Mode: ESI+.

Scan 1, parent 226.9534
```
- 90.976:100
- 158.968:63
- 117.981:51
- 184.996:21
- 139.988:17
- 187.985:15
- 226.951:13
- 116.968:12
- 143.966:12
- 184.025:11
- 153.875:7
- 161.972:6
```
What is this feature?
Likely inorganic or metal-containing ion. Estimated probability 0.80. Eluted at 13.7 min.

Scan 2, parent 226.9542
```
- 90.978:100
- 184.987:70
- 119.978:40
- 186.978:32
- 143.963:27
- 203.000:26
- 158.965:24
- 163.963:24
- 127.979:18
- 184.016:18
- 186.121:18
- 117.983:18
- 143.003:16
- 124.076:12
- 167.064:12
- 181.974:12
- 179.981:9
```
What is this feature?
Likely inorganic or metal-containing ion. This scan alone may not settle the call. Estimated probability 0.78. Eluted at 13.7 min.

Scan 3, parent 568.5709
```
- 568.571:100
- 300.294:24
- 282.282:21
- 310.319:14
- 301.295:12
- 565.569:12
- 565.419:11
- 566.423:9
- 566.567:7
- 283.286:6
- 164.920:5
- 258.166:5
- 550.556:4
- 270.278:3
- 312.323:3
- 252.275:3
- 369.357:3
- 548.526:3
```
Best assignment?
Ion formula C36H74NO3+; adduct and structure open. This scan alone may not settle the call. Eluted at 13.5 min.

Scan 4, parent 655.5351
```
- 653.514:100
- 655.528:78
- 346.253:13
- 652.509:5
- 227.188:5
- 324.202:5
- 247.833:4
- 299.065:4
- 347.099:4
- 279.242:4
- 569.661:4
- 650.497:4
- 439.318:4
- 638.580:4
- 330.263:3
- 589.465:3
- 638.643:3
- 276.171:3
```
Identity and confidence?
Ion formula probably C42H71O5+. This scan alone may not settle the call. Eluted at 13.7 min.

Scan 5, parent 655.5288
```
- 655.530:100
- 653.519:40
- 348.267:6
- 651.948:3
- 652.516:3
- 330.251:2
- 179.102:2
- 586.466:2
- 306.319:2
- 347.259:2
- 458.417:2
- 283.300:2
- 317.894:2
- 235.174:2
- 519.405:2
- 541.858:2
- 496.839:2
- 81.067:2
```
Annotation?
Ion formula probably C42H71O5+. This scan alone may not settle the call. Eluted at 13.7 min.

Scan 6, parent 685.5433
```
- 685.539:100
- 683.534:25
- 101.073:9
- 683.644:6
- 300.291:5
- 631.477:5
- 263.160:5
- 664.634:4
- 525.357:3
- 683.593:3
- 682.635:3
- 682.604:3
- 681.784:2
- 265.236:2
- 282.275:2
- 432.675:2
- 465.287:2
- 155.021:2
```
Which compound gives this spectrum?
By mass alone: 101.073 C4H9N2O+. No confident formula. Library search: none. Eluted at 13.7 min.

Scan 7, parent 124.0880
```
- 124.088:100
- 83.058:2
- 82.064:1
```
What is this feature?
Ion formula probably C6H10N3+. This scan alone may not settle the call. Eluted at 13.6 min.

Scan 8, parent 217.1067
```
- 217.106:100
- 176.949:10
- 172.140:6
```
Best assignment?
Likely inorganic or metal-containing ion. This scan alone may not settle the call. Estimated probability 0.64. Eluted at 13.6 min.

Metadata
Source: Mus musculus
Mass spectrometer: maXis
Preparation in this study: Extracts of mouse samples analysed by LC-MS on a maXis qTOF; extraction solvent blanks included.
Model: MUP-uPA
Project: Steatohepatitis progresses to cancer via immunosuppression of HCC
Keywords: HCC, NAFLD, NASH
